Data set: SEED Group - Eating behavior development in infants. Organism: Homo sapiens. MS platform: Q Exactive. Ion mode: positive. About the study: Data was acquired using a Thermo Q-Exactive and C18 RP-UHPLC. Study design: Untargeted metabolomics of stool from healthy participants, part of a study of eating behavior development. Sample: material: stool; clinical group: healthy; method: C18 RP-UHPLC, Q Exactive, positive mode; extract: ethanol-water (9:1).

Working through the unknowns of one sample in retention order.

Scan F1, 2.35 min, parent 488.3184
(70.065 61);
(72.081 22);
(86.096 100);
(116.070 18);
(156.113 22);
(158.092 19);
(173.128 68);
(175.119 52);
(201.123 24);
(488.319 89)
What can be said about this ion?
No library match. No formula scored well. Low-mass fragments fit 173.128 C8H17N2O2+, 158.092 C6H12N3O2+, 156.113 C7H14N3O+, 116.070 C5H10NO2+, 86.096 C5H12N+, 72.081 C4H10N+, 70.065 C4H8N+.

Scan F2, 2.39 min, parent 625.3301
(70.065 100) = C4H8N+;
(86.096 63) = C5H12N+;
(112.087 11) = C5H10N3+;
(115.086 15) = C5H11N2O+;
(116.071 7) = C5H10NO2+;
(140.082 20) = C6H10N3O+;
(158.092 15) = C6H12N3O2+;
(175.119 17) = C6H15N4O2+;
(255.145 32);
(625.330 32) = C30H46N6NaO7+ precursor
Annotation?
Best ion formula, uncertain: C30H46N6NaO7+. Another ion of the same compound would help confirm this.

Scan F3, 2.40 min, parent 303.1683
(70.065 18) = C4H8N+;
(72.081 17) = C4H10N+;
(86.096 14) = C5H12N+;
(97.076 17) = C5H9N2+;
(121.065 36) = C8H9O+;
(159.092 15) = C10H11N2+;
(183.113 35) = C9H15N2O2+;
(188.070 8) = C11H10NO2+;
(217.134 9) = C13H17N2O+ (C4H6O2 lost);
(303.169 100) = C17H23N2O3+ precursor
Identity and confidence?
Best ion formula, uncertain: C17H23N2O3+. This scan alone may not settle the call.
